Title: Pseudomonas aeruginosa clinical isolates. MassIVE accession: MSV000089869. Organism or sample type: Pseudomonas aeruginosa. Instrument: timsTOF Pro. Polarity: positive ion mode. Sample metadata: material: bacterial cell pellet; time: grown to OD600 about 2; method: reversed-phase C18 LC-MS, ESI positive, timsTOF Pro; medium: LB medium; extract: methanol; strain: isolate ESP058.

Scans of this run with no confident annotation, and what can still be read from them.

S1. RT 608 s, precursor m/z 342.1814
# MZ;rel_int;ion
70.0646;1000;C4H8N+
195.1125;320;C10H15N2O2+
72.0803;225;C4H10N+
146.0303;204;
126.0577;189;
162.0279;185;
136.0755;178;C8H10NO+
180.0413;175;C7H6N3O3+
120.0300;153;
86.0982;146;
167.0593;138;
267.1261;135;C17H17NO2+•
166.0884;131;
181.0757;131;C12H9N2+
132.0980;116;
271.1019;116;
88.0384;109;C3H6NO2+
255.1548;109;
179.0836;105;
121.0208;102;
81.0504;98;
184.0278;98;
Assignment: Tentative composition C19H24N3O3+.

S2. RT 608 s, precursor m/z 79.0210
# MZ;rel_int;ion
63.9974;1000;
79.0205;286;C2H7OS+ (precursor)
46.9940;135;
48.9737;126;HOS+
62.9885;59;
61.0101;54;C2H5S+
60.9865;45;
45.9866;43;
Assignment: [M+H]+ of C2H6OS, probably Dimethyl sulfoxide, C[S+](C)[O-].
Ranked candidates for C2H6OS [M+H]+: 78% Dimethyl sulfoxide, C[S+](C)[O-]; 22% not listed

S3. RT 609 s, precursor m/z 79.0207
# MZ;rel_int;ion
63.9972;1000;
79.0206;357;C2H7OS+ (precursor)
61.0105;128;C2H5S+
62.9894;69;CH3OS+
62.0187;40;
48.9736;39;
46.9946;31;
Assignment: [M+H]+ of C2H6OS, probably Dimethyl sulfoxide, C[S+](C)[O-].
Ranked candidates for C2H6OS [M+H]+: 78% Dimethyl sulfoxide, C[S+](C)[O-]; 22% not listed

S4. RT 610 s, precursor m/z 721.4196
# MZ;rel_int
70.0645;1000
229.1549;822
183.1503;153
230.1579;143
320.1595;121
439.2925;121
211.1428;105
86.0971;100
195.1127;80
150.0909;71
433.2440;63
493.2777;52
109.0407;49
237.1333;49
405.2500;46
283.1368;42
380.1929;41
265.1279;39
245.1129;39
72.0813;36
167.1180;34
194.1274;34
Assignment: Low-mass fragments fit 86.0971 C5H12N+, 70.0645 C4H8N+. Possible markers: 70.0645 (proline immonium).

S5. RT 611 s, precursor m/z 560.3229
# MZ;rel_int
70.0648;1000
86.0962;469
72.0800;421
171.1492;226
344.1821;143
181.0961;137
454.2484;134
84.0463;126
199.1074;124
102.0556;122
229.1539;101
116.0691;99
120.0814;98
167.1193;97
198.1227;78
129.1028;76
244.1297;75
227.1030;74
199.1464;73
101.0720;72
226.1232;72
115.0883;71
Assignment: Low-mass fragments fit 129.1028 C6H13N2O+, 120.0814 C8H10N+, 102.0556 C4H8NO2+, 86.0962 C5H12N+, 70.0648 C4H8N+. Possible markers: 86.0962 (leucine or isoleucine immonium), 70.0648 (proline immonium).

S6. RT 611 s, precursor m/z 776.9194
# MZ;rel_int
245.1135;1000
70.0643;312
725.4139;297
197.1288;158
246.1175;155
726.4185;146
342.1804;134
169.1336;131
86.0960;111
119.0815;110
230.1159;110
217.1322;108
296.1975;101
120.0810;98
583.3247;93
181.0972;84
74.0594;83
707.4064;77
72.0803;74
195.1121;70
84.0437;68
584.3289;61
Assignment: Low-mass fragments fit 169.1336 C9H17N2O+, 120.0810 C8H10N+, 119.0815 C4H11N2O2+, 86.0960 C5H12N+, 74.0594 C3H8NO+, 72.0803 C4H10N+.

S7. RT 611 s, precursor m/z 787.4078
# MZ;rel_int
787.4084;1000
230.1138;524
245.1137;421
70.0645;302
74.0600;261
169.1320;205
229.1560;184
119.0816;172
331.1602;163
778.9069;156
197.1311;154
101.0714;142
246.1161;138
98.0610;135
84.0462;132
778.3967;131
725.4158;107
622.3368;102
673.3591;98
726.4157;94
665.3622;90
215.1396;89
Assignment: Low-mass fragments fit 119.0816 C4H11N2O2+, 101.0714 C4H9N2O+, 74.0600 C3H8NO+, 70.0645 C4H8N+. Possible markers: 70.0645 (proline immonium).

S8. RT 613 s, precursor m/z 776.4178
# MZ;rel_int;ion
245.1134;1000;C10H17N2O5+
725.4146;319;
70.0644;245;C4H8N+
197.1285;161;C10H17N2O2+
246.1174;124;
726.4205;122;
230.1133;110;C9H16N3O4+
120.0814;100;C8H10N+
342.1811;81;C19H24N3O3+
169.1341;78;C9H17N2O+
101.0714;70;C4H9N2O+
217.1330;69;C13H17N2O+
707.4058;64;
126.0553;63;C6H8NO2+
626.3474;61;C35H44N7O4+
296.1965;59;C15H26N3O3+
583.3223;56;
776.4185;54;C37H58N7O11+ (precursor)
119.0822;53;C4H11N2O2+
195.1129;48;C10H15N2O2+
86.0962;46;C5H12N+
74.0595;41;C3H8NO+
Assignment: Tentative composition C37H58N7O11+.

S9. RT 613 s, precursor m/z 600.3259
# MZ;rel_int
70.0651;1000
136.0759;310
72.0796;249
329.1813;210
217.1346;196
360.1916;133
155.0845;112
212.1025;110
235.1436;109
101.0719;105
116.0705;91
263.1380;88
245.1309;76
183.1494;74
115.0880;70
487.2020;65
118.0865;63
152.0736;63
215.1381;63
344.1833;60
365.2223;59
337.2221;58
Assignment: Low-mass fragments fit 136.0759 C8H10NO+, 118.0865 C5H12NO2+, 116.0705 C5H10NO2+, 70.0651 C4H8N+. Possible markers: 136.0759 (tyrosine immonium), 70.0651 (proline immonium).

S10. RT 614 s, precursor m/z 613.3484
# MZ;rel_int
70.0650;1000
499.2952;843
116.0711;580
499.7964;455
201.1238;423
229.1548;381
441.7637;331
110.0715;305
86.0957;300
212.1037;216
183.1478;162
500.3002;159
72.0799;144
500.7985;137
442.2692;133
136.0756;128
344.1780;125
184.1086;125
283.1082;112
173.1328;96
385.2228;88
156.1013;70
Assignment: Low-mass fragments fit 173.1328 C13H17+, 116.0711 C5H10NO2+, 110.0715 C5H8N3+, 70.0650 C4H8N+. Possible markers: 110.0715 (histidine immonium), 70.0650 (proline immonium).

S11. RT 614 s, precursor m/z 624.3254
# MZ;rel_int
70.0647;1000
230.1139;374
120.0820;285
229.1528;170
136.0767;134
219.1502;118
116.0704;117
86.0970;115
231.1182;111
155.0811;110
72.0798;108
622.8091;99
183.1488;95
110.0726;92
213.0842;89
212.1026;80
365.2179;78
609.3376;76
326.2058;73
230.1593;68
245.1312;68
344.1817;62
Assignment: Low-mass fragments fit 116.0704 C5H10NO2+, 86.0970 C5H12N+, 70.0647 C4H8N+. Possible markers: 70.0647 (proline immonium).

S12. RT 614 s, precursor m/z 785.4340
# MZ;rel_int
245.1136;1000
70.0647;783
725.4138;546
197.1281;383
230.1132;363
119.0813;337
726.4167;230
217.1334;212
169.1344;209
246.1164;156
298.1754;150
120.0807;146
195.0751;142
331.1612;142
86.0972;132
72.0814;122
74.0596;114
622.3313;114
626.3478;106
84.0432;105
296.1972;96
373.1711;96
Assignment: Neutral losses: C2H4O2 to 725.4138. Low-mass fragments fit 169.1344 C9H17N2O+, 120.0807 C8H10N+, 119.0813 C4H11N2O2+, 86.0972 C5H12N+, 74.0596 C3H8NO+, 72.0814 C4H10N+, 70.0647 C4H8N+. Possible markers: 70.0647 (proline immonium).

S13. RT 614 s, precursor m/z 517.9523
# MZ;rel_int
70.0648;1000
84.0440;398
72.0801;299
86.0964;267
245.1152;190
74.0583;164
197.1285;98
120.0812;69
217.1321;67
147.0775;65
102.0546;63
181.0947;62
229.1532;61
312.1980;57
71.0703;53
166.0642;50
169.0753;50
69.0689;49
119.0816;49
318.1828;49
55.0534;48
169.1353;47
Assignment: Low-mass fragments fit 120.0812 C8H10N+, 102.0546 C4H8NO2+, 86.0964 C5H12N+, 84.0440 C4H6NO+, 70.0648 C4H8N+. Possible markers: 86.0964 (leucine or isoleucine immonium), 84.0440 (glutamate or glutamine fragment), 70.0648 (proline immonium).

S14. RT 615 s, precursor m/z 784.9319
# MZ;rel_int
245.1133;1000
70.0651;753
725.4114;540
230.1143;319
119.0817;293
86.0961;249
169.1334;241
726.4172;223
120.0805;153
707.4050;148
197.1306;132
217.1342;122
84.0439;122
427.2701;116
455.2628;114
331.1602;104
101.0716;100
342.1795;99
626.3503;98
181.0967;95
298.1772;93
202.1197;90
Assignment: Low-mass fragments fit 120.0805 C8H10N+, 119.0817 C4H11N2O2+, 101.0716 C4H9N2O+, 86.0961 C5H12N+, 84.0439 C4H6NO+, 70.0651 C4H8N+. Possible markers: 120.0805 (phenylalanine immonium), 86.0961 (leucine or isoleucine immonium), 70.0651 (proline immonium).

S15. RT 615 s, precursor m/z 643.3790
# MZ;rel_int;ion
70.0646;1000;C4H8N+
342.2390;388;C17H32N3O4+
211.1443;344;C11H19N2O2+
127.0872;242;C6H11N2O+
183.1499;218;C10H19N2O+
155.0816;193;C7H11N2O2+
120.0810;166;C8H10N+
229.1550;130;C11H21N2O3+
86.0960;127;C5H12N+
284.1400;87;C16H18N3O2+
643.3796;70;C33H51N6O7+ (precursor)
302.1524;68;
343.2439;62;
72.0812;58;C4H10N+
230.1134;55;C9H16N3O4+
399.2057;54;
245.1306;52;
184.1519;40;
489.3087;39;
136.0762;38;
484.2886;38;
217.1324;37;
Assignment: [M+H]+ of C33H50N6O7; a weak lead is CCC(C)C(NC(=O)C1CCCN1C(=O)C(Cc1ccccc1)NC(=O)C1CCCN1C(=O)CN)C(=O)NC(CC(C)C)C(=O)O or something close to it. Class: Polypeptides.
Ranked candidates for C33H50N6O7 [M+H]+: 20% CCC(C)C(NC(=O)C(NC(=O)C1CCCN1C(=O)C(Cc1ccccc1)NC(=O)C1CCCN1C(=O)CN)C(C)CC)C(=O)O; 8% CCC(C)C(NC(=O)C1CCCN1C(=O)C(Cc1ccccc1)NC(=O)C1CCCN1C(=O)CN)C(=O)NC(CC(C)C)C(=O)O; 72% not listed
